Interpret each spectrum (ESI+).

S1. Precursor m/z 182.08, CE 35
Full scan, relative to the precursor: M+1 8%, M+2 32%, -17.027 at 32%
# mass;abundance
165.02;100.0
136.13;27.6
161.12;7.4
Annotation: The ion is C9H12NO3+. A better scan would help confirm this. Retention 745 s.

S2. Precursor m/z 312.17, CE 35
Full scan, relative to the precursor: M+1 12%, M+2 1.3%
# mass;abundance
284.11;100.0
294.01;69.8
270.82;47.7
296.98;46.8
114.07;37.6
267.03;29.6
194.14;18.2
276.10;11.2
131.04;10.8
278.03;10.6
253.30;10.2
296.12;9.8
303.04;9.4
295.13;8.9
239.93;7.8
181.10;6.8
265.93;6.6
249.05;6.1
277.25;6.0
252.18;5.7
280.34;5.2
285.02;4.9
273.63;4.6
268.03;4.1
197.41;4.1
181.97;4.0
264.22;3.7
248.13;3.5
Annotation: Tentative composition C12H26NO8+. The call may need more than this one scan. Retention 748 s.

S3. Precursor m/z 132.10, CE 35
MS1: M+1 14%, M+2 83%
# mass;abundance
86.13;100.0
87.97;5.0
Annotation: The ion is C6H14NO2+. A better scan would help confirm this. Retention 750 s.

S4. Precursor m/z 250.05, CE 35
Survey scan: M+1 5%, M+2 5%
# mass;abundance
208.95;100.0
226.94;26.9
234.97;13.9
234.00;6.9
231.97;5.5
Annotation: Likely inorganic or metal-containing ion. A better scan would help confirm this. Confidence 0.78. Retention 758 s.

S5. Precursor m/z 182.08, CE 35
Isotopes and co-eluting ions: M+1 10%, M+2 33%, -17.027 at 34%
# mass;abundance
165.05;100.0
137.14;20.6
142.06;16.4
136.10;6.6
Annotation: The ion is C9H12NO3+. A better scan would help confirm this. Retention 761 s.

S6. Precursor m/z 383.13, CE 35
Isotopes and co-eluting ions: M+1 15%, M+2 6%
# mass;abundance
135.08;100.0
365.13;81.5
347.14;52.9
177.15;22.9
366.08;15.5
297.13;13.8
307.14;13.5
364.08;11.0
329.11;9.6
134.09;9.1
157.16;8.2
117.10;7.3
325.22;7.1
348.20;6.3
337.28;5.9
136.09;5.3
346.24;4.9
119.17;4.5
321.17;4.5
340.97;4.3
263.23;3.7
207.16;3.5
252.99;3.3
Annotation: Tentative composition C18H23O9+. The call may need more than this one scan. Retention 763 s.

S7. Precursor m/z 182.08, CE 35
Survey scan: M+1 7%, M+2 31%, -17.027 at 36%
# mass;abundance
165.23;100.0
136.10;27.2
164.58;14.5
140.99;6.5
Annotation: The ion is C9H12NO3+. A better scan would help confirm this. Retention 764 s.

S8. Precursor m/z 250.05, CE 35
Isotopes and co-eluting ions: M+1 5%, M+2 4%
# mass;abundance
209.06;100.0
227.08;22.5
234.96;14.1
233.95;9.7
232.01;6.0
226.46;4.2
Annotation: Likely inorganic or metal-containing ion. A better scan would help confirm this. Confidence 0.78. Retention 765 s.

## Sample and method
Listed for the study as a whole: Physcomitrium patens, blank sample
MS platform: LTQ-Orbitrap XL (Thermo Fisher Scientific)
Run details: organism: Physcomitrium patens; tissue: gametophore; treatment: 15N treatment; strain: Gransden
Project: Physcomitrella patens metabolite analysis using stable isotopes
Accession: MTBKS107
